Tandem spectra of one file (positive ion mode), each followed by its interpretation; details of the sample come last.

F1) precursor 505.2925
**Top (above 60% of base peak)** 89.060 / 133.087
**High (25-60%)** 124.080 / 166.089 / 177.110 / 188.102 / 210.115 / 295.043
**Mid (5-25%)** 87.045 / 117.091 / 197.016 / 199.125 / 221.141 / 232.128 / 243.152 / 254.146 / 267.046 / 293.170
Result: Small ions: 133.087 C6H13O3+, 89.060 C4H9O2+. Eluted at 3.3 min.

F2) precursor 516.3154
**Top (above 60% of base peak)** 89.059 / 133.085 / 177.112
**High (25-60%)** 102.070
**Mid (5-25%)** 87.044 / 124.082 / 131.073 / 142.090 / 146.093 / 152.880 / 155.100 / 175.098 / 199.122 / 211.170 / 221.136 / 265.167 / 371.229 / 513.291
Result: Best ion formula, uncertain: C26H46NO9+. A better scan would help confirm this. Eluted at 3.3 min.
Annotated peaks: 265.167 C15H23NO3+•; 177.112 C8H17O4+; 133.085 C6H13O3+; 89.059 C4H9O2+; 87.044 C4H7O2+

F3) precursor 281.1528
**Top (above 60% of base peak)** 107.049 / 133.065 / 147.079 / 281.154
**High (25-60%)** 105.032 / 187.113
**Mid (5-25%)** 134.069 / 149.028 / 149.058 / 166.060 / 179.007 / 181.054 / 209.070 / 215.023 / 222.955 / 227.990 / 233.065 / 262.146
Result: Composition C19H21O2+; not identified further. Eluted at 3.3 min.

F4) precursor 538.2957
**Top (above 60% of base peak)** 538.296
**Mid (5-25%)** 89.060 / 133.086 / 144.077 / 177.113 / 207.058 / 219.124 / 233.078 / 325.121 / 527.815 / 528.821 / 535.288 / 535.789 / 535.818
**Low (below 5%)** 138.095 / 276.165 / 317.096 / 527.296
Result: Best ion formula, uncertain: C26H45NNaO9+. Another ion of the same compound would help confirm this. Eluted at 3.4 min.

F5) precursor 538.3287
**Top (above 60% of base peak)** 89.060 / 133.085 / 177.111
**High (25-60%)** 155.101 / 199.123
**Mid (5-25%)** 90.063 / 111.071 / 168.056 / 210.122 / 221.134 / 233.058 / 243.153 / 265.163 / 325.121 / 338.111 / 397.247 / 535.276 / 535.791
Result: Small ions: 89.060 C4H9O2+. Eluted at 3.4 min.

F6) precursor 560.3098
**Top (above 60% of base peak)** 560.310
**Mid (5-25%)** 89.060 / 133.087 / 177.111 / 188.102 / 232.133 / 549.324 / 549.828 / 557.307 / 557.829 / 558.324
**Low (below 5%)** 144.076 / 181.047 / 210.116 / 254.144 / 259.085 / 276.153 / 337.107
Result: Small ions: 144.076 C5H10N3O2+, 133.087 C6H13O3+, 89.060 C4H9O2+. Eluted at 3.4 min.

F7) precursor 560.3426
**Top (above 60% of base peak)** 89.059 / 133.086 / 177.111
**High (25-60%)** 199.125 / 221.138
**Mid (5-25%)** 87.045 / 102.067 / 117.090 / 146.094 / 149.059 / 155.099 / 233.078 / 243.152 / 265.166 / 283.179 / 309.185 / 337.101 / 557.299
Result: Best ion formula, uncertain: C28H50NO10+. A better scan would help confirm this. Eluted at 3.4 min.
Annotated peaks: 337.101 C12H19NO10+•; 265.166 C12H25O6+; 221.138 C10H21O5+; 177.111 C8H17O4+; 149.059 C9H9O2+; 133.086 C6H13O3+; 117.090 C6H13O2+; 89.059 C4H9O2+

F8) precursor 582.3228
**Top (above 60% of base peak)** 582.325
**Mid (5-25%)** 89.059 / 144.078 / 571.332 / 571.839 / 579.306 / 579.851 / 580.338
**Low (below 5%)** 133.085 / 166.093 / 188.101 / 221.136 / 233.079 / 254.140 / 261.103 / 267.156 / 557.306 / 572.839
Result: Best ion formula, uncertain: C28H49NNaO10+. Another ion of the same compound would help confirm this. Eluted at 3.4 min.

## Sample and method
Sample origin: Homo sapiens
Acquired on: maXis
Study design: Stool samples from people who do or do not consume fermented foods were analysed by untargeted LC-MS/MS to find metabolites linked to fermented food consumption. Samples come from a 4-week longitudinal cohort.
This injection: material: feces
Data set: Danone fermentation study
Tags: fecal, fermentation, fermented foods
Accession: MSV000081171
